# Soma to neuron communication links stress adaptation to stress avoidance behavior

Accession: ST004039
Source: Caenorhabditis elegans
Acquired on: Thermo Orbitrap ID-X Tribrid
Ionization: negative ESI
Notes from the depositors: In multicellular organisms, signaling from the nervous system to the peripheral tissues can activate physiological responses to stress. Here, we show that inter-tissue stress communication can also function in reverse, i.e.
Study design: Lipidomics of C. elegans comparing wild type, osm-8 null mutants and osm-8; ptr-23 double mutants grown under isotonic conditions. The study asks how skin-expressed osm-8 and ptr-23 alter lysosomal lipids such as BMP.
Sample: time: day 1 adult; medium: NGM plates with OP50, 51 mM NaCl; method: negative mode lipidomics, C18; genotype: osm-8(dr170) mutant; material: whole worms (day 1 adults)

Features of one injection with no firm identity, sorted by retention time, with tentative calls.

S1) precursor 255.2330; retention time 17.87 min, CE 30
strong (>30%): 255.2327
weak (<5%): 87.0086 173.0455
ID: Best ion formula, uncertain: C16H31O2-. A better scan would help confirm this.

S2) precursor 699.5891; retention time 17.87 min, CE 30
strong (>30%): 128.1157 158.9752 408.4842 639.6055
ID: Likely inorganic or metal-containing ion. A better scan would help confirm this. Confidence 0.78.

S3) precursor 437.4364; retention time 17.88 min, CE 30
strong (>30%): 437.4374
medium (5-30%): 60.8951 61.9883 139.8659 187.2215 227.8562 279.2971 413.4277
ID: Best ion formula, uncertain: C29H57O2-. A better scan would help confirm this. The spectrum may be mixed.

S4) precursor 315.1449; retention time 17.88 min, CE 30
strong (>30%): 59.0139 [C2H3O2-]
medium (5-30%): 73.9746 87.0087 [C3H3O3-] 255.2350
ID: Composition C15H23O7-; not identified further. A better scan would help confirm this. Confidence 0.93.

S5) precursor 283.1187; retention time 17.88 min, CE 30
strong (>30%): 59.0139 [C2H3O2-] 99.0449 [C5H7O2-] 201.0263 239.2010
ID: Best ion formula, uncertain: C14H19O6-. A better scan would help confirm this. Confidence 0.79. The spectrum may be mixed.

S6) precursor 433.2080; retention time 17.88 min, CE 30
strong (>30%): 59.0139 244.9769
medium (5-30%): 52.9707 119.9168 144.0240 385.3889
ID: Best ion formula, uncertain: C20H33O10-. A better scan would help confirm this. Much of the strong signal is not assigned to this ion. The spectrum may be mixed.

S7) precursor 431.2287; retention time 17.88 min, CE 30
strong (>30%): 59.0138 [C2H3O2-]
medium (5-30%): 87.0087 [C3H3O3-] 148.8110 234.1679
ID: Composition C21H35O9-; not identified further. A better scan would help confirm this. Confidence 0.98.

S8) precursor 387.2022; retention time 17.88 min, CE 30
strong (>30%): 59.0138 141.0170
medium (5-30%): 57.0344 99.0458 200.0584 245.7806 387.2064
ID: Best ion formula, uncertain: C19H31O8-. A better scan would help confirm this. The spectrum may be mixed.

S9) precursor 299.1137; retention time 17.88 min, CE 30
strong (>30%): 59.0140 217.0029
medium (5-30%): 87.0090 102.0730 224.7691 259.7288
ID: Best ion formula, uncertain: C14H19O7-. A better scan would help confirm this. The spectrum may be mixed.

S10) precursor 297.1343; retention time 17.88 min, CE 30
strong (>30%): 59.0140 [C2H3O2-] 80.0359 121.0290 [C7H5O2-] 215.0923 [C10H15O5-] 284.7442
ID: Best ion formula, uncertain: C15H21O6-. Confidence 0.64. The spectrum may be mixed.

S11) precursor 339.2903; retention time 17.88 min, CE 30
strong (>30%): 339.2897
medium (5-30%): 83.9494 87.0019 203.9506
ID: Best ion formula, uncertain: C21H39O3-. The spectrum may be mixed.

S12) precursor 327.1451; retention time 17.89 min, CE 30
strong (>30%): 59.0140 [C2H3O2-] 112.9949 173.1497
ID: Best ion formula, uncertain: C16H23O7-. A better scan would help confirm this. Confidence 0.88. The spectrum may be mixed.

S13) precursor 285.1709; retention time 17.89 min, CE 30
strong (>30%): 59.0140 [C2H3O2-] 121.0298 [C7H5O2-]
medium (5-30%): 90.0988 285.1715 [C15H25O5- (precursor)]
ID: Composition C15H25O5-; not identified further. A better scan would help confirm this. Confidence 0.92. The spectrum may be mixed.

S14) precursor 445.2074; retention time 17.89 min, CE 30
strong (>30%): 59.0139 [C2H3O2-]
medium (5-30%): 175.1441 201.8581
ID: Best ion formula, uncertain: C21H33O10-. A better scan would help confirm this. Confidence 0.83. The spectrum may be mixed.

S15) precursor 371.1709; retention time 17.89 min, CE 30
strong (>30%): 59.0139 [C2H3O2-]
medium (5-30%): 235.7904 275.1212
ID: Best ion formula, uncertain: C18H27O8-. Confidence 0.73. The spectrum may be mixed.

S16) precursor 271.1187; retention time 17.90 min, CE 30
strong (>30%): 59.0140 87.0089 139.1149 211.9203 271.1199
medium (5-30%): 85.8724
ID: Composition C13H19O6-; not identified further. A better scan would help confirm this.

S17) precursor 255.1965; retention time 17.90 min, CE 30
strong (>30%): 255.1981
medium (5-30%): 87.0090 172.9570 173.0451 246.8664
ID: Best ion formula, uncertain: C15H27O3-. The spectrum may be mixed.

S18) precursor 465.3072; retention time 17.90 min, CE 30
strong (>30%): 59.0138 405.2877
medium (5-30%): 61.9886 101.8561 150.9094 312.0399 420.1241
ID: Losses from the precursor: C2H4O2 to 405.2877. Ranked ion formulas (unconfirmed): C24H41N4O5-, score 0.48.

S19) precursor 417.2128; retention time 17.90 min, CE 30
strong (>30%): 59.0139 [C2H3O2-]
medium (5-30%): 65.0547 70.9373 212.9283 288.7088 357.1901
ID: Best ion formula, uncertain: C20H33O9-. Confidence 0.65. The spectrum may be mixed.

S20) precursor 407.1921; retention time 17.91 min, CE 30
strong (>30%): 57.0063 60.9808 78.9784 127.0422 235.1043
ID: Best ion formula, uncertain: C18H31O10-. A better scan would help confirm this. Much of the strong signal is not assigned to this ion.

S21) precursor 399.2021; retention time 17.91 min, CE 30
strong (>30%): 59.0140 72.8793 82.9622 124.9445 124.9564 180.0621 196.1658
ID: Best ion formula, uncertain: C20H31O8-. Much of the strong signal is not assigned to this ion. The spectrum may be mixed.

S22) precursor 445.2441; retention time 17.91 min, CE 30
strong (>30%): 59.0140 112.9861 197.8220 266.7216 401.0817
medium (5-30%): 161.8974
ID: Best ion formula, uncertain: C22H37O9-. A better scan would help confirm this. Much of the strong signal is not assigned to this ion. The spectrum may be mixed.
